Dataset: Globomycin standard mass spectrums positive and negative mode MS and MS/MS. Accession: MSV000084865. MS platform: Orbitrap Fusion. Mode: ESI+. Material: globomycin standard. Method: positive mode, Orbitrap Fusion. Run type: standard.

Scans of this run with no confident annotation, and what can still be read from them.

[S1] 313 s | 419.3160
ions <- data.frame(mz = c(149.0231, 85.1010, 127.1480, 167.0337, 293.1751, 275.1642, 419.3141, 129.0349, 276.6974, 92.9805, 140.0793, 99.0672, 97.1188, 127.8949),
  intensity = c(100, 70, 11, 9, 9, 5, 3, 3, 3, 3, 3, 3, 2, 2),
  annotation = c("C8H5O3+", "C6H13+", "C9H19+", "C8H7O4+", "C17H25O4+", "C17H23O3+", "C26H43O4+ (precursor)", NA, NA, NA, NA, NA, NA, NA))
Result: [M+H]+ of C26H42O4; probably Diisononyl phthalate, CC(C)CCCCCCOC(=O)c1ccccc1C(=O)OCCCCCCC(C)C or a near isomer. Class: Benzene and substituted derivatives.
Possible structures for C26H42O4 [M+H]+ (probability): Diisononyl phthalate, CC(C)CCCCCCOC(=O)c1ccccc1C(=O)OCCCCCCC(C)C (36%); Bis(3,5,5-trimethylhexyl) phthalate, CC(CCOC(=O)c1ccccc1C(=O)OCCC(C)CC(C)(C)C)CC(C)(C)C (8%); none of these (56%)

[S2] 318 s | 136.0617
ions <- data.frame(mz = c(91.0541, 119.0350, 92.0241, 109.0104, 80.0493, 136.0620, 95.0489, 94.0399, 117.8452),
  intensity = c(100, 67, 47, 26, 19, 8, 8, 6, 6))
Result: Composition C5H6N5+; not identified further.

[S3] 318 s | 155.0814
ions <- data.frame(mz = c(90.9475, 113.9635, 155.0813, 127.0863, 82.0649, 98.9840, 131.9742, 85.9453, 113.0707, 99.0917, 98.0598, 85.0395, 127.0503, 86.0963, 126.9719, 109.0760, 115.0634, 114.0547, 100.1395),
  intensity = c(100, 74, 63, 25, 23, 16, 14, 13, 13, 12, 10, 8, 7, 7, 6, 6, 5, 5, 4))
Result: Ion C7H11N2O2+, likely [M+H]+ of C7H10N2O2; structure open. Some main peaks are unassigned, so the spectrum may be mixed.

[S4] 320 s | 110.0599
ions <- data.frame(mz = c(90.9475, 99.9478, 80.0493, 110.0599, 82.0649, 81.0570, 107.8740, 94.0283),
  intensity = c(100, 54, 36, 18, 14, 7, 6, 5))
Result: Ion C6H8NO+, likely [M+H]+ of C6H7NO; structure open. Some main peaks are unassigned, so the spectrum may be mixed.

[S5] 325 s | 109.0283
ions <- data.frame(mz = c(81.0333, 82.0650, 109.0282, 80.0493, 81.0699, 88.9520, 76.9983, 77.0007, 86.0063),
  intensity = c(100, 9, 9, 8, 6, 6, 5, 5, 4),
  annotation = c("C5H5O+ (loss of CO)", NA, "C6H5O2+ (precursor)", NA, NA, NA, NA, NA, NA))
Result: Composition C6H5O2+; not identified further. This scan alone may not settle the call.
Possible structures (probability): 1,2-Benzoquinone, O=C1C=CC=CC1=O as [M+H]+ (30%); 1,4-benzoquinone, O=C1C=CC(=O)C=C1 as [M+H]+ (18%); 5-Hydroxymethyl-2-furancarboxaldehyde, O=Cc1ccc(CO)o1 as [M+H-H2O]+ (4%); Hydroxyquinol, Oc1ccc(O)c(O)c1 as [M+H-H2O]+ (4%); none of these (44%)

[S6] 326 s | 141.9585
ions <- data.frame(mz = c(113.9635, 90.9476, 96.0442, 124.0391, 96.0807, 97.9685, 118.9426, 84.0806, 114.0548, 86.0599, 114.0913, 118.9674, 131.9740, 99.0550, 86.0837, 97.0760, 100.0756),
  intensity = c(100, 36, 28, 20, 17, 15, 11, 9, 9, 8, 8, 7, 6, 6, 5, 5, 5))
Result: Neutral losses: CO to 113.9635, CO2 to 97.9685.

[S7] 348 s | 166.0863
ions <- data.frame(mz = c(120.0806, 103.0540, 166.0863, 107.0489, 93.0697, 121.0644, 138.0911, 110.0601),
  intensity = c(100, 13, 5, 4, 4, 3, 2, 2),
  annotation = c("C8H10N+ (loss of CH2O2)", "C8H7+ (loss of CH5NO2)", "C9H12NO2+ (precursor)", "C7H7O+ (loss of C2H5NO)", NA, NA, NA, NA))
Result: [M+H]+ of C9H11NO2; probably Phenylalanine, NC(Cc1ccccc1)C(=O)O or a near isomer. Class: Carboxylic acids and derivatives.
Possible structures for C9H11NO2 [M+H]+ (probability): Phenylalanine, NC(Cc1ccccc1)C(=O)O (47%); none of these (53%)

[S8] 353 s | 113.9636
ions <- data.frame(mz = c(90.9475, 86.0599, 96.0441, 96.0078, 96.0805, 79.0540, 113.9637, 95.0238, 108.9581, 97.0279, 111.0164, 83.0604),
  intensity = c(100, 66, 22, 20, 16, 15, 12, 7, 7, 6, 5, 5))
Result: Unknown.
